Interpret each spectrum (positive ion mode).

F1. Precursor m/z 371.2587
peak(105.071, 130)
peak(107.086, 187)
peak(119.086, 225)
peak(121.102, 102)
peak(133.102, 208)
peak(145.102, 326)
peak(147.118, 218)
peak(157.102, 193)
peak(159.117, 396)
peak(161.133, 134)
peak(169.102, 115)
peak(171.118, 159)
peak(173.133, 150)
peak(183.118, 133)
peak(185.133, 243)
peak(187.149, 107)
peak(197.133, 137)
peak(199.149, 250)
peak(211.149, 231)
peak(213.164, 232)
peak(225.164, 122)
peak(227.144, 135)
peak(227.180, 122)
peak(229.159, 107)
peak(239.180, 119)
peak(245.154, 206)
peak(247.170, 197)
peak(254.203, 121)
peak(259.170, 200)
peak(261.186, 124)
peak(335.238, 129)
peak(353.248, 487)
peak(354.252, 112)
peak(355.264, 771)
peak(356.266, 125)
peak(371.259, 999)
Composition C24H35O3+; not identified further. Likely class: Steroids and steroid derivatives. Confidence 1.00. It comes off at 5.3 min.
Peaks:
  371.259 C24H35O3+ (precursor)
  353.248 C24H33O2+
  335.238 C24H31O+
  261.186 C17H25O2+
  259.170 C17H23O2+
  254.203 C19H26+•
  247.170 C16H23O2+
  245.154 C16H21O2+
  239.180 C18H23+
  229.159 C16H21O+
  227.180 C17H23+
  227.144 C16H19O+
  225.164 C17H21+
  213.164 C16H21+
  211.149 C16H19+
  199.149 C15H19+
  197.133 C15H17+
  187.149 C14H19+
  185.133 C14H17+
  183.118 C14H15+
  173.133 C13H17+
  171.118 C13H15+
  169.102 C13H13+
  161.133 C12H17+
  159.117 C12H15+
  157.102 C12H13+
  147.118 C11H15+
  145.102 C11H13+
  133.102 C10H13+
  121.102 C9H13+
  119.086 C9H11+
  107.086 C8H11+
  105.071 C8H9+

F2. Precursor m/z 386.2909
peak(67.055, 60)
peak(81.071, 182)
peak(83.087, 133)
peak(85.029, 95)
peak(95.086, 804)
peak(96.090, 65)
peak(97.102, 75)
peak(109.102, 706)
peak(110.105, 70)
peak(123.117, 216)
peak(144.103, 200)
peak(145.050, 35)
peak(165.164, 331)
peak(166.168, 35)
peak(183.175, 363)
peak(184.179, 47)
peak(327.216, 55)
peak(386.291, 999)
Likely formula C21H39NO5 ([M+H]+, ion C21H40NO5+). Confidence 0.85. It comes off at 5.4 min.
Peaks:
  386.291 C21H40NO5+ (precursor)
  327.216 C18H31O5+
  183.175 C12H23O+
  165.164 C12H21+
  145.050 C6H9O4+
  144.103 C7H14NO2+
  123.117 C9H15+
  109.102 C8H13+
  97.102 C7H13+
  95.086 C7H11+
  85.029 C4H5O2+
  83.087 C6H11+
  81.071 C6H9+
  67.055 C5H7+

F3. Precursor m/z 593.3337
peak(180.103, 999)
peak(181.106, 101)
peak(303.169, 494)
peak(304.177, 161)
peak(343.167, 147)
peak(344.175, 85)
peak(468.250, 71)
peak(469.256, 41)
Tentatively Urobilinogen, CCC1=C(C)C(Cc2[nH]c(Cc3[nH]c(CC4NC(=O)C(C)=C4CC)c(C)c3CCC(=O)O)c(CCC(=O)O)c2C)NC1=O (C33H44N4O6, [M+H]+). Likely class: Tetrapyrroles and derivatives. Confidence 0.64. It comes off at 5.5 min.
Candidates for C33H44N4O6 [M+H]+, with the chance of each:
  Urobilinogen, CCC1=C(C)C(Cc2[nH]c(Cc3[nH]c(CC4NC(=O)C(C)=C4CC)c(C)c3CCC(=O)O)c(CCC(=O)O)c2C)NC1=O 64%
  CCC1=C(C)C(Cc2[nH]c(Cc3[nH]c(CC4NC(=O)C(CC)=C4C)c(C)c3CCC(=O)O)c(CCC(=O)O)c2C)NC1=O 6%
  none of these 30%
Peaks:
  468.250 C26H34N3O5+
  343.167 C19H23N2O4+
  304.177 C14H26NO6+
  180.103 C10H14NO2+

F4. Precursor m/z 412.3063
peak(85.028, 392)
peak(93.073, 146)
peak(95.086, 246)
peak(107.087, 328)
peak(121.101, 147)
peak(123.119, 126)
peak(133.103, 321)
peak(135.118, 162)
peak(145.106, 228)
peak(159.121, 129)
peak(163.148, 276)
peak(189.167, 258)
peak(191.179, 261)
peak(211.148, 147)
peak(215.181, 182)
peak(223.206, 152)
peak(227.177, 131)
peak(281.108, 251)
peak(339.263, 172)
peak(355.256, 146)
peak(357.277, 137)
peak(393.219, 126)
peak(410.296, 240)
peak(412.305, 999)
Tentative composition C23H42NO5+. It comes off at 5.5 min.

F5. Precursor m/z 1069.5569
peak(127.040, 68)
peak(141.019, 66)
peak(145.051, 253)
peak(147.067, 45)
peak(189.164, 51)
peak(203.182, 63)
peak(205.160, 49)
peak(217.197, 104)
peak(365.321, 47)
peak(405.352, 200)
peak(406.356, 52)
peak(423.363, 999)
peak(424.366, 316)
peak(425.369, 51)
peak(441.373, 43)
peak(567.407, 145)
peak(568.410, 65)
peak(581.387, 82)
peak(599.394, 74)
[M+H]+ of C54H84O21; probably Soyasaponin bg, CC1=C(O)C(=O)CC(OC2CC(C)(C)CC3C4=CCC5C6(C)CCC(OC7OC(C(=O)O)C(O)C(O)C7OC7OC(CO)C(O)C(O)C7OC7OC(C)C(O)C(O)C7O)C(C)(CO)C6CCC5(C)C4(C)CCC23C)O1 or a near isomer. Confidence 0.71. It comes off at 5.6 min.
Candidates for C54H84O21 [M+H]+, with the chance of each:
  Soyasaponin bg, CC1=C(O)C(=O)CC(OC2CC(C)(C)CC3C4=CCC5C6(C)CCC(OC7OC(C(=O)O)C(O)C(O)C7OC7OC(CO)C(O)C(O)C7OC7OC(C)C(O)C(O)C7O)C(C)(CO)C6CCC5(C)C4(C)CCC23C)O1 71%
  none of these 29%
Peaks:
  599.394 C36H55O7+
  441.373 C30H49O2+
  423.363 C30H47O+
  405.352 C30H45+
  365.321 C27H41+
  217.197 C16H25+
  205.160 C14H21O+
  189.164 C14H21+
  147.067 C6H11O4+
  145.051 C6H9O4+
  141.019 C6H5O4+
  127.040 C6H7O3+

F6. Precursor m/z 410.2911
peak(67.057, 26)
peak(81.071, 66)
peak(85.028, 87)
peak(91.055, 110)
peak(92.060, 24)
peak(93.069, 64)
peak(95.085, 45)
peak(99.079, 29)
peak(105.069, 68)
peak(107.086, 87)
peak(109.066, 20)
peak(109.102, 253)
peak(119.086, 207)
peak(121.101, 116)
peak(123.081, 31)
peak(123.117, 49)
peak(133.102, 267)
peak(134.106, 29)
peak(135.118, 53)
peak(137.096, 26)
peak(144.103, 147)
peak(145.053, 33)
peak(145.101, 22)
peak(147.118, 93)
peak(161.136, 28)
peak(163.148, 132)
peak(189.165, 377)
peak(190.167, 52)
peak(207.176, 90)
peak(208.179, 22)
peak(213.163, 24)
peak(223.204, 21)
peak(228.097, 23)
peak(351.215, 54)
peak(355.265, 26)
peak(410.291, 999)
Likely formula C23H39NO5 ([M+H]+, ion C23H40NO5+). Confidence 0.83. It comes off at 5.5 min.
Peaks:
  410.291 C23H40NO5+ (precursor)
  207.176 C14H23O+
  189.165 C14H21+
  163.148 C12H19+
  147.118 C11H15+
  145.101 C11H13+
  144.103 C7H14NO2+
  137.096 C9H13O+
  135.118 C10H15+
  133.102 C10H13+
  123.117 C9H15+
  123.081 C8H11O+
  121.101 C9H13+
  119.086 C9H11+
  109.102 C8H13+
  109.066 C7H9O+
  107.086 C8H11+
  95.085 C7H11+
  91.055 C7H7+
  85.028 C4H5O2+
  81.071 C6H9+

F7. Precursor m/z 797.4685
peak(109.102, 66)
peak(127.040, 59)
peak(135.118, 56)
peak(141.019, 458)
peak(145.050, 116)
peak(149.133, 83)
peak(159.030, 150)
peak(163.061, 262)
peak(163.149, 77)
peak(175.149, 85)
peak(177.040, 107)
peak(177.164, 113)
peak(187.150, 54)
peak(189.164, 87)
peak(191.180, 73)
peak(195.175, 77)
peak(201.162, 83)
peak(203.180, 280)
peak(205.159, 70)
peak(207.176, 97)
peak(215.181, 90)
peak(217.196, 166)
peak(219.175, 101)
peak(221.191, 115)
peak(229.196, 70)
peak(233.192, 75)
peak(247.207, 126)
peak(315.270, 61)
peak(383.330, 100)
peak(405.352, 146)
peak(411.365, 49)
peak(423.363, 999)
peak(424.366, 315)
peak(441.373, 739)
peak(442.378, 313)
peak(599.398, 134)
[M+H]+ of C42H68O14; a weak lead is Soyasaponin III, CC1(C)CC(O)C2(C)CCC3(C)C(=CCC4C5(C)CCC(OC6OC(C(=O)O)C(O)C(O)C6OC6OC(CO)C(O)C(O)C6O)C(C)(CO)C5CCC43C)C2C1 or something close to it. Likely class: Prenol lipids. Confidence 0.69. It comes off at 5.5 min.
Candidates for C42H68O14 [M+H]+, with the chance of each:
  Soyasaponin III, CC1(C)CC(O)C2(C)CCC3(C)C(=CCC4C5(C)CCC(OC6OC(C(=O)O)C(O)C(O)C6OC6OC(CO)C(O)C(O)C6O)C(C)(CO)C5CCC43C)C2C1 69%
  CC1(C)CC2C3=CCC4C5(C)CCC(OC6OC(C(=O)O)C(O)C(O)C6OC6OC(CO)C(O)C(O)C6O)C(C)(CO)C5CCC4(C)C3(C)CCC2(C)CC1O 7%
  none of these 24%
Peaks:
  599.398 C36H55O7+
  441.373 C30H49O2+
  423.363 C30H47O+
  411.365 C29H47O+
  405.352 C30H45+
  315.270 C22H35O+
  247.207 C17H27O+
  233.192 C16H25O+
  229.196 C17H25+
  221.191 C15H25O+
  219.175 C15H23O+
  217.196 C16H25+
  215.181 C16H23+
  207.176 C14H23O+
  205.159 C14H21O+
  203.180 C15H23+
  195.175 C13H23O+
  191.180 C14H23+
  189.164 C14H21+
  187.150 C14H19+
  177.164 C13H21+
  177.040 C6H9O6+
  175.149 C13H19+
  163.149 C12H19+
  163.061 C6H11O5+
  159.030 C6H7O5+
  149.133 C11H17+
  145.050 C6H9O4+
  141.019 C6H5O4+
  135.118 C10H15+
  127.040 C6H7O3+
  109.102 C8H13+

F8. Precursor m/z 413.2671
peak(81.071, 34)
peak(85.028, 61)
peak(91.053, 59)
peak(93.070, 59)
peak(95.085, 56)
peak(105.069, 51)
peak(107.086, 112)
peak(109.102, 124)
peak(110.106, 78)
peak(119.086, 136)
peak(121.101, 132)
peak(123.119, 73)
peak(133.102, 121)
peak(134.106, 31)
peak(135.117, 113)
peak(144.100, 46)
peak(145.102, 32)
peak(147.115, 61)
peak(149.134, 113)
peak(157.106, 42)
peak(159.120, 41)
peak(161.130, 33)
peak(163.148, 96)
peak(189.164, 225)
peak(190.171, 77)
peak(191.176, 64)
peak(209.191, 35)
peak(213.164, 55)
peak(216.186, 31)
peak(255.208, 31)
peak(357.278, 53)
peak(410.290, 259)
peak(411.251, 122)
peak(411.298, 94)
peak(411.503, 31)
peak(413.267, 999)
Composition C24H38NaO4+; not identified further. This scan alone may not settle the call. Confidence 0.92. It comes off at 5.6 min.
Peaks:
  413.267 C24H38NaO4+ (precursor)
  213.164 C16H21+
  209.191 C14H25O+
  189.164 C14H21+
  163.148 C12H19+
  149.134 C11H17+
  145.102 C11H13+
  135.117 C10H15+
  133.102 C10H13+
  121.101 C9H13+
  119.086 C9H11+
  109.102 C8H13+
  107.086 C8H11+
  95.085 C7H11+
  93.070 C7H9+
  85.028 C4H5O2+
  81.071 C6H9+

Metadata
Organism or sample type: Acinonyx jubatus
Acquired on: maXis
Sample metadata: treatment: Special Beef diet; material: feces; health: healthy
Data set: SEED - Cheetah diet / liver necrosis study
Keywords: cheetah, liver, diet, food, fecal
Accession: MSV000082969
